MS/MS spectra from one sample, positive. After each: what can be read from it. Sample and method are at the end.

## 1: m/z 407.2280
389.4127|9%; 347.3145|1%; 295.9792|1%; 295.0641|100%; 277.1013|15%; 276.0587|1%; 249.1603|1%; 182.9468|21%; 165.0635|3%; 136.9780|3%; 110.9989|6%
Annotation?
Ion formula C20H39O4S2+; adduct and structure open. A better scan would help confirm this. Much of the strong signal is not assigned to this ion. Retention 29.2 min.

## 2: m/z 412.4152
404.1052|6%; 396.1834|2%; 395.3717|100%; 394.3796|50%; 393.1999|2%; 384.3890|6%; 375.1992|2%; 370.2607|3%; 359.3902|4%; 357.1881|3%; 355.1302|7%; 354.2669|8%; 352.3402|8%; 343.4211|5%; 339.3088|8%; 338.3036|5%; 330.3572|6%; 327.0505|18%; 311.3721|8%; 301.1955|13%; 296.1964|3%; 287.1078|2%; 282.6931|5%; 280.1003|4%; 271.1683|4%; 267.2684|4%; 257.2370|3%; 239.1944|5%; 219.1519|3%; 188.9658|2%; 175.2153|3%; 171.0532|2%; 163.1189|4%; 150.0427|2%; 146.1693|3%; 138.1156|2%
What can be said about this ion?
Tentative composition C26H54NO2+. A better scan would help confirm this. Much of the strong signal is not assigned to this ion. Retention 29.2 min.

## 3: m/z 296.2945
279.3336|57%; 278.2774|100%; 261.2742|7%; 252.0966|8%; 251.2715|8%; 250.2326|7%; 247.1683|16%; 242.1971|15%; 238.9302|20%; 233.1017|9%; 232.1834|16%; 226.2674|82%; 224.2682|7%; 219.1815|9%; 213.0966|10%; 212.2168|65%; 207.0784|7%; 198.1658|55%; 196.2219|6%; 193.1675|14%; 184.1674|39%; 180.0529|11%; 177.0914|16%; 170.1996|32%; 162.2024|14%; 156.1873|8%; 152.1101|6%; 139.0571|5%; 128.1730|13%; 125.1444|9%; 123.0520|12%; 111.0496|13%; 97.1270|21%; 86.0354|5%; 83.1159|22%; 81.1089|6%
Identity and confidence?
Ion formula C19H38NO+; adduct and structure open. A better scan would help confirm this. Much of the strong signal is not assigned to this ion. Retention 29.4 min.

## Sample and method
Organism: Homo sapiens
Mass spectrometer: LTQ Orbitrap Velos
Preparation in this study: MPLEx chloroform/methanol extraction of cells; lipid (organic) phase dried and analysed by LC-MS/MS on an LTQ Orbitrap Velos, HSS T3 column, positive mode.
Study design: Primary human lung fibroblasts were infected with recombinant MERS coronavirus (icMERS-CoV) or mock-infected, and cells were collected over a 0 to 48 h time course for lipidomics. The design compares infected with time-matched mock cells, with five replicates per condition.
Sample metadata: method: lipidomics LC-MS/MS, positive mode, HSS T3, LTQ Orbitrap Velos; material: primary lung fibroblasts; time: 12 h; treatment: mock infection (no virus)
Dataset: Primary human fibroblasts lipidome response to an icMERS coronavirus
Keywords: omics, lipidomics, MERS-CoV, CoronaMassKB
